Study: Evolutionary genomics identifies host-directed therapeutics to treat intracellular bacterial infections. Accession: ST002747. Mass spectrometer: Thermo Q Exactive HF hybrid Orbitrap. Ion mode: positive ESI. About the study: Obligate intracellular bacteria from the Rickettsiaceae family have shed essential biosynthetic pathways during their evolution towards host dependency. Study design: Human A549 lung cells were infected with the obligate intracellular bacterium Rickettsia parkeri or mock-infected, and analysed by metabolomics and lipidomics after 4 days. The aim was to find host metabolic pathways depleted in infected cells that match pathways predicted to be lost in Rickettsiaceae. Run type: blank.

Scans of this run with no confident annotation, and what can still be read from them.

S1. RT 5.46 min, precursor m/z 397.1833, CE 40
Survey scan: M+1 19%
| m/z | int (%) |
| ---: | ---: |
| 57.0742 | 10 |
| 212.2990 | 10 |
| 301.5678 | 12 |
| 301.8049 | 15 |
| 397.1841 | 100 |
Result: The ion is C18H30NaO8+. This ion alone may not settle the call.

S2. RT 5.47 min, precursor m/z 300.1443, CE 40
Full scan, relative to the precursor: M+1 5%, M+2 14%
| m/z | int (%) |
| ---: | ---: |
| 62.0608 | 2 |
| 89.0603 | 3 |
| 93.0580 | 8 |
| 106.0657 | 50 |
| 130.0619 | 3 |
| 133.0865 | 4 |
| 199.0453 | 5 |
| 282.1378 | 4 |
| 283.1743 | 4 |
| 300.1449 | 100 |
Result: Tentative formulas, best first: C14H22NO6+, score 0.75. Under C14H22NO6+: fragments: 133.0865 C6H13O3+, 106.0657 C7H8N+, 89.0603 C4H9O2+, 62.0608 C2H8NO+.

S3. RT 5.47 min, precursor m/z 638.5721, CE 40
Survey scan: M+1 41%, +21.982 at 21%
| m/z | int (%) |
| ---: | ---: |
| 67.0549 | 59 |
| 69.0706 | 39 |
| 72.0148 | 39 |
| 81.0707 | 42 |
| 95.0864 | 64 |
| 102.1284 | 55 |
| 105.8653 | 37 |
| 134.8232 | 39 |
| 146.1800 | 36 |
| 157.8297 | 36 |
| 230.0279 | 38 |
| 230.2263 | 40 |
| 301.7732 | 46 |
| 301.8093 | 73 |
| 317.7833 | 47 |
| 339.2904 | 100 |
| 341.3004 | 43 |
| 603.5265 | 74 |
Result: Tentative composition C39H76NO5+.

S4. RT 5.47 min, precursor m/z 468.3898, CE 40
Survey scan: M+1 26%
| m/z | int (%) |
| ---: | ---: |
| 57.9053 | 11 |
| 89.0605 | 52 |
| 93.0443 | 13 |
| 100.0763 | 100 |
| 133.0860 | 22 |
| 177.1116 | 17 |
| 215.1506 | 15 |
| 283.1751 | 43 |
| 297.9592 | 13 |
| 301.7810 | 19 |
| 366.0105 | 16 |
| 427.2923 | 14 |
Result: Tentative composition C24H54NO7+. This scan alone may not settle the call. Estimated probability 0.72.

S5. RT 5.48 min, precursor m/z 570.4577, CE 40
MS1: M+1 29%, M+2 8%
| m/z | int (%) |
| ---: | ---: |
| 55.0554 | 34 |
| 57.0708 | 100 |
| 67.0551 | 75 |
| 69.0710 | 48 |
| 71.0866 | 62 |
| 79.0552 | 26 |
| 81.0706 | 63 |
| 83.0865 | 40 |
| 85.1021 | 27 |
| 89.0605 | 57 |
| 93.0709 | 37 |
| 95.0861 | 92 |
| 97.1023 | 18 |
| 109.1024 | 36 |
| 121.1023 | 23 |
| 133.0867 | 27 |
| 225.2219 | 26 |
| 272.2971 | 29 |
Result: Tentative composition C29H64NO9+. This scan alone may not settle the call. Estimated probability 0.79.
Peaks:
  55.0554 C4H7+
  57.0708 C4H9+
  67.0551 C5H7+
  69.0710 C5H9+
  71.0866 C5H11+
  79.0552 C6H7+
  81.0706 C6H9+
  83.0865 C6H11+
  85.1021 C6H13+
  89.0605 C4H9O2+
  93.0709 C7H9+
  95.0861 C7H11+
  97.1023 C7H13+
  109.1024 C8H13+
  121.1023 C9H13+
  133.0867 C6H13O3+
  225.2219 C15H29O+
  272.2971 C17H38NO+

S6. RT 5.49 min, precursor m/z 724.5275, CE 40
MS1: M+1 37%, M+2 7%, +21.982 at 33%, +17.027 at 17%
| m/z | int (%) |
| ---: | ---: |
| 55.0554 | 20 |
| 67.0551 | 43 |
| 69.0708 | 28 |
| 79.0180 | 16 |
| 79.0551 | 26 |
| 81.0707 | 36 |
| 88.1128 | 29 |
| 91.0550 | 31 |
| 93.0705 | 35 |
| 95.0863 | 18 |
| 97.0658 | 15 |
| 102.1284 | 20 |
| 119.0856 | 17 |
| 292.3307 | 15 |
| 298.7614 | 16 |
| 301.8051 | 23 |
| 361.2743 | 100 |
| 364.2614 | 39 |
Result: Tentative composition C41H75NO7P+. Class: Glycerophospholipids. Estimated probability 0.83.
Peaks:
  55.0554 C4H7+
  67.0551 C5H7+
  69.0708 C5H9+
  79.0180 C5H3O+
  79.0551 C6H7+
  81.0707 C6H9+
  88.1128 C5H14N+
  91.0550 C7H7+
  93.0705 C7H9+
  95.0863 C7H11+
  97.0658 C6H9O+
  102.1284 C6H16N+
  119.0856 C9H11+

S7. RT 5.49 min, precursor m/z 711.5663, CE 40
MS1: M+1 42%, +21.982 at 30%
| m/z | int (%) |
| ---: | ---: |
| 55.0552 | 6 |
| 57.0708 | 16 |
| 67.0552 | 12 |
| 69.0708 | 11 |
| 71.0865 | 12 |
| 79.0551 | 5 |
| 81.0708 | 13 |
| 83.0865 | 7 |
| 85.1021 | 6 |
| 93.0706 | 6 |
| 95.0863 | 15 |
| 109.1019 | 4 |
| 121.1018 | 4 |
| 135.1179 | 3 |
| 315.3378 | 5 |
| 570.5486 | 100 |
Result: Tentative formulas, best first: C44H75N2O5+, score 0.19. Low-mass fragments fit 95.0863 C7H11+, 93.0706 C7H9+, 85.1021 C6H13+, 83.0865 C6H11+, 81.0708 C6H9+, 69.0708 C5H9+.

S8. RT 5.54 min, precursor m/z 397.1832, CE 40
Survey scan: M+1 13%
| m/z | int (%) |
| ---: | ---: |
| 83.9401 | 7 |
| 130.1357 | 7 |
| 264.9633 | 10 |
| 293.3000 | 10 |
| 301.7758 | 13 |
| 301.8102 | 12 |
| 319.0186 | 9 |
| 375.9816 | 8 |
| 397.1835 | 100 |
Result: The ion is C18H30NaO8+. This ion alone may not settle the call.

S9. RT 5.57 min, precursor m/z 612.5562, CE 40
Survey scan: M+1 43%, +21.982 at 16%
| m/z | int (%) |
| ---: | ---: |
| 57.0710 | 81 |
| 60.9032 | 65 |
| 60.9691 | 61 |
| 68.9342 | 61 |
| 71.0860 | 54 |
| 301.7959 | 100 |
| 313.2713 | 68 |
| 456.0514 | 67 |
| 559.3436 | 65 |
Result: Tentative composition C37H74NO5+. This scan alone may not settle the call. Much of the strong signal is not assigned to this ion.

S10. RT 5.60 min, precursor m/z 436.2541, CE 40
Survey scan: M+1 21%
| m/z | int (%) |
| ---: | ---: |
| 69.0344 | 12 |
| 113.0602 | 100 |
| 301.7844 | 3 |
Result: Likely formula C20H34O9 ([M+NH4]+, ion C20H38NO9+). Class: Carboxylic acids and derivatives. Estimated probability 0.87.
Peaks:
  69.0344 C4H5O+
  113.0602 C6H9O2+
Possible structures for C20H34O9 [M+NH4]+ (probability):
  C=C(C)C(=O)OCCOCCOCCOCCOCCOCCOC(=O)C(=C)C: 0.57
  not listed: 0.43

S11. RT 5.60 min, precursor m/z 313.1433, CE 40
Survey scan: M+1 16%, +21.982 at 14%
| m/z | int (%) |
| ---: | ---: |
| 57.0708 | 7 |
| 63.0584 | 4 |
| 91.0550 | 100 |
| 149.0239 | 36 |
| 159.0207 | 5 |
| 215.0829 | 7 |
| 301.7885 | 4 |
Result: [M+H]+ of C19H20O4; probably Benzyl butyl phthalate, CCCCOC(=O)c1ccccc1C(=O)OCc1ccccc1 or a near isomer. Class: Benzene and substituted derivatives. Estimated probability 0.82.
Peaks:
  57.0708 C4H9+
  91.0550 C7H7+
  149.0239 C8H5O3+
Possible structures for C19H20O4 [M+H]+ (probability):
  Benzyl butyl phthalate, CCCCOC(=O)c1ccccc1C(=O)OCc1ccccc1: 0.82
  not listed: 0.18

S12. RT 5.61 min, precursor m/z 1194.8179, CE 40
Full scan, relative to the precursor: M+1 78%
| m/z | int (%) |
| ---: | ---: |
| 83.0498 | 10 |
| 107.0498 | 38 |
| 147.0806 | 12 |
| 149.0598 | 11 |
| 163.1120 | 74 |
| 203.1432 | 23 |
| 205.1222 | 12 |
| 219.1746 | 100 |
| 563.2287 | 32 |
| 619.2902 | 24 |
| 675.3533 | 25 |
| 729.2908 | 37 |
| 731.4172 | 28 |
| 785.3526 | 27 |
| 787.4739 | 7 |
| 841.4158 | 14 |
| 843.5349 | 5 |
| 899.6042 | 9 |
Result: Tentative composition C73H112NO12+. This ion alone may not settle the call.

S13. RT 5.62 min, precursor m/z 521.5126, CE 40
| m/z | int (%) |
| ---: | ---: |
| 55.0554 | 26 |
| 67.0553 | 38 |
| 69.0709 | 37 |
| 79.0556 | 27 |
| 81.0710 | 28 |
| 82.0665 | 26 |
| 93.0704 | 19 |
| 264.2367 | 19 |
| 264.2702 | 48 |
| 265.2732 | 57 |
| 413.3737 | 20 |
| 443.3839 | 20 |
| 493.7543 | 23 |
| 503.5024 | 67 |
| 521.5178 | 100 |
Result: The ion is C34H66NO2+. What was isolated is the M+1 isotope of that ion. Estimated probability 0.97.

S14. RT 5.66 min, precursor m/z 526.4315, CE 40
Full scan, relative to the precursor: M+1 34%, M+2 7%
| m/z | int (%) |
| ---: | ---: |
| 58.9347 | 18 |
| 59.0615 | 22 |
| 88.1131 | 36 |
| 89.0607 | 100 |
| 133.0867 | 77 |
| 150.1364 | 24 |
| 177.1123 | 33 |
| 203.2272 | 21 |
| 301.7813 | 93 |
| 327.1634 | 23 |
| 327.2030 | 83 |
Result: The ion is C27H60NO8+. Class: Organooxygen compounds. This scan alone may not settle the call. Estimated probability 0.97.
Peaks:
  327.2030 C14H31O8+

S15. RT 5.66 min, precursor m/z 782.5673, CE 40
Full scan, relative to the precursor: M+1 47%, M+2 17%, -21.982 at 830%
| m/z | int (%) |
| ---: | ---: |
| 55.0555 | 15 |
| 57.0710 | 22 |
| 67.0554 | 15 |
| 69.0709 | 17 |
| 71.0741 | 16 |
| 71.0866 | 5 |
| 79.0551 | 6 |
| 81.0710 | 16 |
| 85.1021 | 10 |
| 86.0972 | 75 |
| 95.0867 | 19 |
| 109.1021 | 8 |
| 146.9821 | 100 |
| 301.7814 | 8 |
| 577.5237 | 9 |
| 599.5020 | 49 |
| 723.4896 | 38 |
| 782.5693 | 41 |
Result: Tentative composition C42H82NNaO8P+. Class: Glycerophospholipids. Estimated probability 0.64.
Peaks:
  55.0555 C4H7+
  57.0710 C4H9+
  67.0554 C5H7+
  69.0709 C5H9+
  71.0866 C5H11+
  79.0551 C6H7+
  81.0710 C6H9+
  85.1021 C6H13+
  86.0972 C5H12N+
  95.0867 C7H11+
  109.1021 C8H13+
  146.9821 C2H5NaO4P+
  577.5237 C37H69O4+
  782.5693 precursor

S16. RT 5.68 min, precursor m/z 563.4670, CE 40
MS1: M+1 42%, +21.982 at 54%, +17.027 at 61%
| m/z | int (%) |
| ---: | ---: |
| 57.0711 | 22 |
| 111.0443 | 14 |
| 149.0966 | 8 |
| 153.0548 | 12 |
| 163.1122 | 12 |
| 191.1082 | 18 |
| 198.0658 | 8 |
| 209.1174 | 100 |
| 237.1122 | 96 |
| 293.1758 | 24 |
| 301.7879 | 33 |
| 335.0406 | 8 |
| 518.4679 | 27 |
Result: Tentative composition C35H63O5+. The call may need more than this one scan.

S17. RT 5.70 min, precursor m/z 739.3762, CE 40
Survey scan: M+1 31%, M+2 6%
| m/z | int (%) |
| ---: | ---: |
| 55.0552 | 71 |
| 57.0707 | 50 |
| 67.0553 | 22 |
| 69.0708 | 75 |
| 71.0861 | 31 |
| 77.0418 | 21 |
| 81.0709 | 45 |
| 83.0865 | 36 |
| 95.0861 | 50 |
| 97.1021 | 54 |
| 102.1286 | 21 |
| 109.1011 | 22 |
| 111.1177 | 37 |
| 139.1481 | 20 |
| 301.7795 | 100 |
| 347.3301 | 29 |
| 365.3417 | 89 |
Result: Low-mass fragments fit 111.1177 C8H15+, 102.1286 C6H16N+, 97.1021 C7H13+, 95.0861 C7H11+, 83.0865 C6H11+, 71.0861 C5H11+.

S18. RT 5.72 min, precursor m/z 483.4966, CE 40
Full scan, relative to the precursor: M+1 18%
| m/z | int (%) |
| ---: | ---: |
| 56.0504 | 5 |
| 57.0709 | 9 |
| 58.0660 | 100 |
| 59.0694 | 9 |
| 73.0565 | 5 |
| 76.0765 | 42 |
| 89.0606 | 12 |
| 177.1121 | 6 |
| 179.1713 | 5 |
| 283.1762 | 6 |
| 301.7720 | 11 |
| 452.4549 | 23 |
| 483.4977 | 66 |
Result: Likely formula C31H63NO2 ([M+H]+, ion C31H64NO2+). What was isolated is the M+1 isotope of that ion. Estimated probability 0.74.

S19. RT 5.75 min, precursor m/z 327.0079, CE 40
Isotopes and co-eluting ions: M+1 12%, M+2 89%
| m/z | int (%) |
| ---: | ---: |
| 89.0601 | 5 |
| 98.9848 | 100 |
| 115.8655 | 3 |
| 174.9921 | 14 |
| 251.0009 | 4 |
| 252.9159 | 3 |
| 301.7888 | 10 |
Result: Tentative composition C9H19Cl3O4P+. This scan alone may not settle the call. Estimated probability 0.78.
Possible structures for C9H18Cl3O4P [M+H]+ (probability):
  Tris(2-chloropropyl) phosphate, CC(Cl)COP(=O)(OCC(C)Cl)OCC(C)Cl: 0.28
  Tris(1-chloro-2-propyl)phosphate, CC(CCl)OP(=O)(OC(C)CCl)OC(C)CCl: 0.12
  bis(1-chloropropan-2-yl) 2-chloropropyl phosphate, CC(Cl)COP(=O)(OC(C)CCl)OC(C)CCl: 0.04
  1-chloropropan-2-yl bis(2-chloropropyl) phosphate, CC(Cl)COP(=O)(OCC(C)Cl)OC(C)CCl: 0.03
  Tris(3-chloropropyl) phosphate, O=P(OCCCCl)(OCCCCl)OCCCCl: 0.03
  not listed: 0.50

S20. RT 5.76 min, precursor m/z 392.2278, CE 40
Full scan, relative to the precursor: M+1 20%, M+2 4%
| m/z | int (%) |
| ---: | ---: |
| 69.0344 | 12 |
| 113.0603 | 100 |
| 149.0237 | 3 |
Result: Tentatively C=C(C)C(=O)OCCOCCOCCOCCOCCOC(=O)C(=C)C (C18H30O8, [M+NH4]+). Estimated probability 0.67.
Peaks:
  69.0344 C4H5O+
  113.0603 C6H9O2+
Possible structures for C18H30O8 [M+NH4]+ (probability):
  C=C(C)C(=O)OCCOCCOCCOCCOCCOC(=O)C(=C)C: 0.67
  not listed: 0.33

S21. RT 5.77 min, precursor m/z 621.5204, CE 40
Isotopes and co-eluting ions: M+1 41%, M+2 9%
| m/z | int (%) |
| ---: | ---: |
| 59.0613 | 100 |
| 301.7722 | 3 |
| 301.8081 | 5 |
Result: Tentative composition C37H69N2O5+. This ion alone may not settle the call. Estimated probability 0.57.
Peaks:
  59.0613 C2H7N2+

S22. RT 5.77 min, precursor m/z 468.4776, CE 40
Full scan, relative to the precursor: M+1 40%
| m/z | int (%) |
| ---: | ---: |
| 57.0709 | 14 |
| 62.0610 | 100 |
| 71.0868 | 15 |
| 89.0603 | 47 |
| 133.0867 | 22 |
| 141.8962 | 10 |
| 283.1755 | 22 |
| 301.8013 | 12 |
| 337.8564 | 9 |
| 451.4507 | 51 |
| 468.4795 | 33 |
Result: [M+H]+ of C30H61NO2; a weak lead is NAE 28:0, CCCCCCCCCCCCCCCCCCCCCCCCCCCC(=O)NCCO or something close to it. Class: Organonitrogen compounds. Estimated probability 0.50.
Peaks:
  57.0709 C4H9+
  62.0610 C2H8NO+
  71.0868 C5H11+
  468.4795 precursor
Possible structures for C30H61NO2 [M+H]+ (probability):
  NAE 28:0, CCCCCCCCCCCCCCCCCCCCCCCCCCCC(=O)NCCO: 0.50
  not listed: 0.50

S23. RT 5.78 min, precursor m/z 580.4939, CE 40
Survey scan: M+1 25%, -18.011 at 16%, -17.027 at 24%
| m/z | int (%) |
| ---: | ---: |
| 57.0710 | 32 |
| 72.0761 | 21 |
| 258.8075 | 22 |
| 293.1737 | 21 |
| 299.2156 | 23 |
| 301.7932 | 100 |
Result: Tentative composition C35H66NO5+. This scan alone may not settle the call. Much of the strong signal is not assigned to this ion.

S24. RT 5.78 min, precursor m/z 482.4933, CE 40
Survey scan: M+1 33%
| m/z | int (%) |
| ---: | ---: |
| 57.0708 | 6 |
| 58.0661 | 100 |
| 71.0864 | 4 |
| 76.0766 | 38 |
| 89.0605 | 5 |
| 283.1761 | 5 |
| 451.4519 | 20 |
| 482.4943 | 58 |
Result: Likely formula C31H63NO2 ([M+H]+, ion C31H64NO2+). Estimated probability 0.80.
Peaks:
  57.0708 C4H9+
  58.0661 C3H8N+
  76.0766 C3H10NO+
  482.4943 precursor

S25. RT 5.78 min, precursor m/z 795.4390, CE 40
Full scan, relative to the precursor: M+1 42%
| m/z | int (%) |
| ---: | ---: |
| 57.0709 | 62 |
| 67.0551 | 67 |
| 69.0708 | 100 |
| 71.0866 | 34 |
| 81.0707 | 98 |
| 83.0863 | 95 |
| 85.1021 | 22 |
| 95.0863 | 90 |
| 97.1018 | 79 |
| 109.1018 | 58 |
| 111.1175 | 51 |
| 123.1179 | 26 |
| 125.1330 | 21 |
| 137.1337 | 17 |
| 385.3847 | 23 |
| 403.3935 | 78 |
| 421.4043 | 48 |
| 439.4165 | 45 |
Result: Low-mass fragments fit 137.1337 C10H17+, 125.1330 C9H17+, 123.1179 C9H15+, 111.1175 C8H15+, 109.1018 C8H13+, 97.1018 C7H13+, 95.0863 C7H11+, 85.1021 C6H13+, 83.0863 C6H11+, 81.0707 C6H9+, 69.0708 C5H9+, 67.0551 C5H7+.
